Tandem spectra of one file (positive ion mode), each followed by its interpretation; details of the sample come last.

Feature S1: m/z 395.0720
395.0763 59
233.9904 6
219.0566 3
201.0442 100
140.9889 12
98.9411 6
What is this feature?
Ranked ion formulas (unconfirmed): C17H19N2O5S2+ (82% of fragment height). The first would be C17H18N2O5S2 as [M+H]+. Retention time: 526 s.

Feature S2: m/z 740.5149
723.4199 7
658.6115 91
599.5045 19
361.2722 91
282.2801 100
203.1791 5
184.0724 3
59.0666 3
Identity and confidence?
Ion formula probably C41H75NO8P+. Retention time: 520 s.
Assigned peaks: 203.1791 = C15H23+ | 282.2801 = C18H36NO+ | 361.2722 = C23H37O3+ | 599.5045 = C39H67O4+ (loss of C2H8NO4P)

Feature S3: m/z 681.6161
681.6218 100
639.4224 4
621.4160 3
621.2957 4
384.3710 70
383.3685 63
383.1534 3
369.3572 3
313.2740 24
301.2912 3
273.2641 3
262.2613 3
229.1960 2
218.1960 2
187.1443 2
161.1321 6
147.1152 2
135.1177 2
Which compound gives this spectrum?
C46H81O3+; most likely C46H80O3 as [M+H]+. No structure assigned. Retention time: 647 s.
Assigned peaks: 161.1321 = C12H17+ | 313.2740 = C19H37O3+ | 383.3685 = C28H47+ | 681.6218 = C46H81O3+ (precursor)
Ranked candidates for C46H80O3 [M+H]+: CCCCCCC(O)CC=CCCCCCCCC(=O)OC1CCC2(C)C(=CCC3C2CCC2(C)C(C(C)CCC(C)C(C)C)CCC32)C1 0.44 | Cholesteryl oleyl carbonate, CCCCCCCCC=CCCCCCCCCOC(=O)OC1CCC2(C)C(=CCC3C2CCC2(C)C(C(C)CCCC(C)C)CCC32)C1 0.06 | CCCCCC(O)C=CC=CCCCCCCCC(=O)OC1CCC2(C)C(CCC3C2CCC2(C)C(C(C)CCC(C)C(C)C)CCC32)C1 (in silico) 0.03 | not listed 0.47

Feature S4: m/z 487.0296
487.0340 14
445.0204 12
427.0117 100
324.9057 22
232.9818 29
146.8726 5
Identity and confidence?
Precursor loses C2H2O to 445.0204, C2H4O2 to 427.0117. Retention time: 772 s.

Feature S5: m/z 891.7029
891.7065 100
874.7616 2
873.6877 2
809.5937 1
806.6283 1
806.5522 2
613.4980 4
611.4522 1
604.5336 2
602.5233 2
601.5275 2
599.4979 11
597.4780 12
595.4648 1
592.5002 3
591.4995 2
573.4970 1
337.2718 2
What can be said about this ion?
Ion formula C57H95O7+; adduct and structure open. This ion alone may not settle the call. Retention time: 564 s.

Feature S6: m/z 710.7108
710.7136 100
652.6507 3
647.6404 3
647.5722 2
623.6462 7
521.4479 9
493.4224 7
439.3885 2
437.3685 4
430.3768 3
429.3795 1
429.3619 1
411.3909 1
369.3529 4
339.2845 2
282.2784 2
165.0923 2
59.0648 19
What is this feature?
By mass alone: 165.0923 C10H13O2+. Retention time: 547 s.

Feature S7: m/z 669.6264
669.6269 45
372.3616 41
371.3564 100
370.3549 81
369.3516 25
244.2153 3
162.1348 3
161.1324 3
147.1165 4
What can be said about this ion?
Ranked ion formulas (unconfirmed): C44H81N2O2+ (70% of fragment height). Retention time: 642 s.

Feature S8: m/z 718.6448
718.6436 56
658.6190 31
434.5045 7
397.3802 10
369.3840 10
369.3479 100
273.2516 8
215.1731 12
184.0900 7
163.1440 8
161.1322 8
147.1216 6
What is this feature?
By mass alone: 163.1440 C7H19N2O2+, 161.1322 C12H17+. Retention time: 652 s.

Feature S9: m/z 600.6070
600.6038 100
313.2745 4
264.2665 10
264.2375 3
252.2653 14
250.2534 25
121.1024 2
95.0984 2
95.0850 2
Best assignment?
Ion formula probably C41H78NO+. This ion alone may not settle the call. Retention time: 631 s.

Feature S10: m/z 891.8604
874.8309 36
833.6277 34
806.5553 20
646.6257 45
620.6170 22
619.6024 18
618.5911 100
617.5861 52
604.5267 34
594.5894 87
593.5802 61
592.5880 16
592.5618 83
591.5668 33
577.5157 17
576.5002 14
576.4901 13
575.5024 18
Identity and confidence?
Ion formula probably C57H112NO5+. What was isolated is the M+1 isotope of that ion. Retention time: 675 s.

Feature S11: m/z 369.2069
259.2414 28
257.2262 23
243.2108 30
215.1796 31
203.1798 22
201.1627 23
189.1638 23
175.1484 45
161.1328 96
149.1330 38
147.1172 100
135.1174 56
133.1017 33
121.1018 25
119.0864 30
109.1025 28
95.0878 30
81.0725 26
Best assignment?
By mass alone: 161.1328 C12H17+, 149.1330 C11H17+, 147.1172 C11H15+, 135.1174 C10H15+, 133.1017 C10H13+, 121.1018 C9H13+, 119.0864 C9H11+. Ranked ion formulas (unconfirmed): C20H33O4S+ (78% of fragment height); C23H29O4+ (74% of fragment height). Retention time: 657 s.

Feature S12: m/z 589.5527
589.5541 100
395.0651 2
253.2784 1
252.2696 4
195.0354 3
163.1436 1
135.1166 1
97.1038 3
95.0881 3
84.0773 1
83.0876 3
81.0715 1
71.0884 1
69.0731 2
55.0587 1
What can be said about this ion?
By mass alone: 163.1436 C7H19N2O2+, 135.1166 C10H15+. Retention time: 646 s.

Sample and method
Study organism: Homo sapiens/Rattus norvegicus
Method: QTOF positive mode
Data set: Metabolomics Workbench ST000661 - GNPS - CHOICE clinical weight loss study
